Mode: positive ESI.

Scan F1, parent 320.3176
87.047 <16>
89.060 <32>
107.070 <64> C4H11O3+
111.132 <14>
115.041 <17>
128.151 <18>
156.995 <23>
170.122 <14>
303.289 <100> C18H39O3+ (NH3 lost)
304.298 <16>
Result: [M+NH4]+ of C18H38O3; a weak lead is 2-(2-tetradecoxyethoxy)ethanol, CCCCCCCCCCCCCCOCCOCCO or something close to it. This scan alone may not settle the call. Confidence 0.55. Elutes at 7.4 min.
Chance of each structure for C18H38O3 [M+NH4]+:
- 2-(2-tetradecoxyethoxy)ethanol, CCCCCCCCCCCCCCOCCOCCO (55%)
- none of these (45%)

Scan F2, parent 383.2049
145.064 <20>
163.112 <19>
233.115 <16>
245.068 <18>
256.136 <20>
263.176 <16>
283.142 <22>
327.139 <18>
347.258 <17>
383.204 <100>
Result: Ion formula probably C18H32NaO7+. This scan alone may not settle the call. Elutes at 6.3 min.

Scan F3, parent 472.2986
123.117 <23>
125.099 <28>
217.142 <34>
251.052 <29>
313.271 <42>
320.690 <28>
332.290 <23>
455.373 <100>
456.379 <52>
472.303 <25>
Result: No confident match or formula. Elutes at 7.8 min.

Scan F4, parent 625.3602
545.403 <100> C28H58NaO8+ (SO3 lost)
546.406 <27>
547.406 <7>
611.469 <4>
Result: Ion C28H58NaO11S+, likely [M+Na]+ of C28H58O11S; structure open. Likely class: Organic sulfuric acids and derivatives. Confidence 0.79. Elutes at 7.2 min.
Chance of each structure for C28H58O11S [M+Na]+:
- CCCCCCCCCCCCCCOCCOCCOCCOCCOCCOCCOCCOS(=O)(=O)O (51%)
- none of these (49%)

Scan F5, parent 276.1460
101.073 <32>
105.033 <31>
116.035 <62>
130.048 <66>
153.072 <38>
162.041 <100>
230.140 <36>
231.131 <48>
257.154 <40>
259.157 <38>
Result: Ion formula probably C12H22NO6+. This scan alone may not settle the call. Elutes at 2.1 min.

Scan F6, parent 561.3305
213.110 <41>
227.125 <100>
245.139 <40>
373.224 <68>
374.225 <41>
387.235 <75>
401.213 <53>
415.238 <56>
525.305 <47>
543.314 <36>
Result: Ion formula probably C28H49O11+. This scan alone may not settle the call. Elutes at 5.0 min.

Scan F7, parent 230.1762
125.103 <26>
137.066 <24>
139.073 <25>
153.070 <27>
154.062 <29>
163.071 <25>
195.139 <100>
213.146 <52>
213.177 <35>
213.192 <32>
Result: Composition C12H24NO3+; not identified further. Some main peaks are unassigned, so the spectrum may be mixed. Elutes at 4.9 min.

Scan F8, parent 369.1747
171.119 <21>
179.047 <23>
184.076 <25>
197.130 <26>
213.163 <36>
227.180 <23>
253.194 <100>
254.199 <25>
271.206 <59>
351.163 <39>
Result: Ion formula probably C19H29O5S+. Elutes at 4.0 min.

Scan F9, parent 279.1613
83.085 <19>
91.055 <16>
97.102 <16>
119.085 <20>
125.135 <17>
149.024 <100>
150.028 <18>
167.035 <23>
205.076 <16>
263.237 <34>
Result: Composition C16H23O4+; not identified further. This scan alone may not settle the call. Some main peaks are unassigned, so the spectrum may be mixed. Elutes at 6.3 min.

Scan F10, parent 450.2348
155.070 <41> C8H11O3+
156.074 <11>
173.081 <14> C8H13O4+
217.105 <12> C10H17O5+
261.130 <9>
371.170 <10> C18H27O8+ (C2H9NO2 lost)
389.180 <14> C18H29O9+ (C2H7NO lost)
433.207 <100> C20H33O10+ (NH3 lost)
434.210 <30>
450.233 <32> C20H36NO10+ precursor
Result: Ion C20H36NO10+, likely [M+NH4]+ of C20H32O10; structure open. Likely class: Carboxylic acids and derivatives. This scan alone may not settle the call. Confidence 0.89. Elutes at 4.1 min.
Chance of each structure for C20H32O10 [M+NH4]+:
- 1,4,7,14,17,20-hexaoxacyclohexacosane-8,13,21,26-tetrone, O=C1CCCCC(=O)OCCOCCOC(=O)CCCCC(=O)OCCOCCO1 (40%)
- none of these (60%)

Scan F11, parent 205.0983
144.082 <6> C10H10N+ (CH3NO2 lost)
146.059 <11> C9H8NO+ (C2H5NO lost)
188.070 <100> C11H10NO2+ (NH3 lost)
189.073 <14>
205.098 <42> C11H13N2O2+ precursor
Result: [M+H]+ of C11H12N2O2; best candidate, uncertain: Tryptophan, NC(Cc1c[nH]c2ccccc12)C(=O)O. This scan alone may not settle the call. Confidence 0.67. Elutes at 1.1 min.
Chance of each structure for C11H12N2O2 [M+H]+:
- Tryptophan, NC(Cc1c[nH]c2ccccc12)C(=O)O (67%)
- none of these (33%)

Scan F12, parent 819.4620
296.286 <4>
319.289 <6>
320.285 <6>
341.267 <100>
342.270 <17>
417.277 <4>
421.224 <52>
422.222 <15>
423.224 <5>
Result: Ion formula probably C36H76NaO14S2+. Confidence 0.81. Elutes at 6.1 min.

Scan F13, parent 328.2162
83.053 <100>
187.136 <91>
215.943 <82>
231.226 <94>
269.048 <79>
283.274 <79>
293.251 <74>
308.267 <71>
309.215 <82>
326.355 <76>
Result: Ion formula probably C14H34NO5S+. Another ion of the same compound would help confirm this. Some main peaks are unassigned, so the spectrum may be mixed. Elutes at 5.8 min.

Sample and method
Organism or sample type: Homo sapiens
MS platform: maXis
Study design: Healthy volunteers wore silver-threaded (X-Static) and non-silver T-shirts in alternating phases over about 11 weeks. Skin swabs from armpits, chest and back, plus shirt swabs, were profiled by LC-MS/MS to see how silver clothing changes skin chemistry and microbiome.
Material: skin swab, armpit
Method: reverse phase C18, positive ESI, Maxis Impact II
Clinical group: healthy
Time: Week 11
Project: Lululemon clothes study
Tags: clothes, beauty
MassIVE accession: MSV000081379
